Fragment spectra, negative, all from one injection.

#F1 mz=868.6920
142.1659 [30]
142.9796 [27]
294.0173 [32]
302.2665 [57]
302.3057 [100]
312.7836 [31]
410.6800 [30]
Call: Tentative composition C50H94NO10-. A better scan would help confirm this. Some main peaks are unassigned, so the spectrum may be mixed. RT = 14.1 min Collision energy 40.

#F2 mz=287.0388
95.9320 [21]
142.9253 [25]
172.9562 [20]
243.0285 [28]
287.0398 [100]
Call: Reads as inorganic or metal-containing ion. RT = 14.0 min Collision energy 40.

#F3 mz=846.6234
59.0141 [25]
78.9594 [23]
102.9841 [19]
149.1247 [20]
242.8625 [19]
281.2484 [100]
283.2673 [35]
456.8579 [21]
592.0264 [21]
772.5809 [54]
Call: The ion is C46H89NO10P-. A better scan would help confirm this. RT = 14.4 min Collision energy 40.

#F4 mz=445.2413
98.0011 [11] = C4H2O3-•
99.0092 [8]
144.0310 [8]
176.9787 [9]
182.0733 [8]
299.2029 [12] = C17H28FO3-
302.2805 [13]
399.2198 [20] = C18H33F2O7- (loss of C2H3F)
445.2430 [100] = precursor
Call: Tentative composition C20H36F3O7-. Another ion of the same compound would help confirm this. The spectrum may be mixed. RT = 14.0 min Collision energy 40.

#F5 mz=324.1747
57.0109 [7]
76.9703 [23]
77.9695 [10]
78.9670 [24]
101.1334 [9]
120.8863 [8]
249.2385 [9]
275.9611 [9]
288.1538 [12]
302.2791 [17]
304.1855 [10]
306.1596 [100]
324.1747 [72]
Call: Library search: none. Formula: undetermined. Neutral losses: 2 H2O to 288.1538. RT = 14.0 min Collision energy 40.

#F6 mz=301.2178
59.0140 [16] = C2H3O2-
60.9737 [6]
95.9309 [6]
135.9446 [6]
199.8526 [11]
257.2287 [26] = C19H29- (loss of CO2)
301.2178 [100] = precursor
Call: Tentatively the lipid FA 20:5 (C20H30O2, [M-H]-). RT = 14.3 min Collision energy 40.

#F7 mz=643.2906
78.9593 [69] = O3P-
152.9967 [60] = C3H6O5P-
262.7598 [30]
302.2817 [58]
615.0712 [26]
643.2885 [100] = precursor
Call: Tentatively the lipid LPI 22:6 (C31H49O12P, [M-H]-). A better scan would help confirm this. RT = 14.2 min Collision energy 40.

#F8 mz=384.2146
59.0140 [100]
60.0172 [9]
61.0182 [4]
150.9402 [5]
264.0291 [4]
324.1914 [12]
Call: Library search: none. Ranked ion formulas (unconfirmed): C18H30N3O6-, score 0.09. RT = 14.0 min Collision energy 40.

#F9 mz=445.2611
72.9981 [11]
98.0010 [55] = C4H2O3-•
99.0088 [41] = C4H3O3-
100.9175 [14]
154.9488 [18]
299.2038 [26]
302.2848 [22]
327.2318 [13]
399.2184 [100] = C24H31O5- (loss of C2H6O)
401.3066 [25]
Call: Ion C26H37O6-, likely [M-H]- of C26H38O6; structure open. The spectrum may be mixed. RT = 13.8 min Collision energy 40.
Structure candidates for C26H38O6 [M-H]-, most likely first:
  CCOC(=O)C1C2CC3C4(C)CCCC(C)(C(=O)O)C4CCC3(C=C2C(C)C)C1C(=O)O, p=43%
  CCOC(=O)C1C(C(=O)O)C2CC3C4(C)CCCC(C)(C(=O)O)C4CCC13C=C2C(C)C (in silico), p=3%
  other, p=54%

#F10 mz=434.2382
79.9576 [44]
80.9654 [7] = HO3S-
106.9813 [10] = C2H3O3S-
124.0078 [13] = C2H6NO3S-
178.0181 [1]
192.8394 [1]
276.0938 [1]
302.2894 [2]
356.6910 [1]
434.2385 [100] = precursor
Call: Tentatively the lipid FA 22:6 amide of taurine (C24H37NO4S, [M-H]-). RT = 14.3 min Collision energy 40.

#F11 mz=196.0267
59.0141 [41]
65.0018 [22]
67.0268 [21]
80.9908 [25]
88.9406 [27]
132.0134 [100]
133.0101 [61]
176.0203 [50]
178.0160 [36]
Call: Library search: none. Formula: undetermined. Neutral losses: H2O to 178.0160, HF to 176.0203. RT = 14.1 min Collision energy 40.

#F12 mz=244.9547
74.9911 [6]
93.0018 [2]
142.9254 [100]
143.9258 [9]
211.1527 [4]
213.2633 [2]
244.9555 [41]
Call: Reads as inorganic or metal-containing ion. A better scan would help confirm this. RT = 14.4 min Collision energy 40.

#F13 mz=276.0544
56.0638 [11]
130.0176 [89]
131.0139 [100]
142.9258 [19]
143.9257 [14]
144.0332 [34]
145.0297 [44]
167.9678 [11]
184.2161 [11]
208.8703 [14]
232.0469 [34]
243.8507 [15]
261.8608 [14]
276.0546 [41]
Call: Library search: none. Ranked ion formulas (unconfirmed): C13H11ClN3O2-, score 0.08. RT = 13.7 min Collision energy 40.

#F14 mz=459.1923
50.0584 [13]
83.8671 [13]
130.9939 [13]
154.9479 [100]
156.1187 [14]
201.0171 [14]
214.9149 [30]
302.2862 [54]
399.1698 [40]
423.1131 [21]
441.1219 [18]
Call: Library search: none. Ranked ion formulas (unconfirmed): C22H36ClN2O2S2-, score 0.09. Neutral losses: C2H4O2 to 399.1698. RT = 13.9 min Collision energy 40.

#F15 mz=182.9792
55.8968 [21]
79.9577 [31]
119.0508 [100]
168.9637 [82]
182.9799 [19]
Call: Reads as inorganic or metal-containing ion. The spectrum may be mixed. RT = 14.0 min Collision energy 40.

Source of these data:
Species: Mus musculus
Instrument: Thermo Q Exactive HF hybrid Orbitrap
Study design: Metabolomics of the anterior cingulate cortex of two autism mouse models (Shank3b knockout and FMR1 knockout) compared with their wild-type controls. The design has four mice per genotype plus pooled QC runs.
Sample: strain: C57 (wild-type control for Shank3b); genotype: wild type; material: anterior cingulate cortex; chromatography: Reversed phase; Thermo Hypersil GOLD aQ (100 x 2.1mm,1.9um); treatment: WT
Study: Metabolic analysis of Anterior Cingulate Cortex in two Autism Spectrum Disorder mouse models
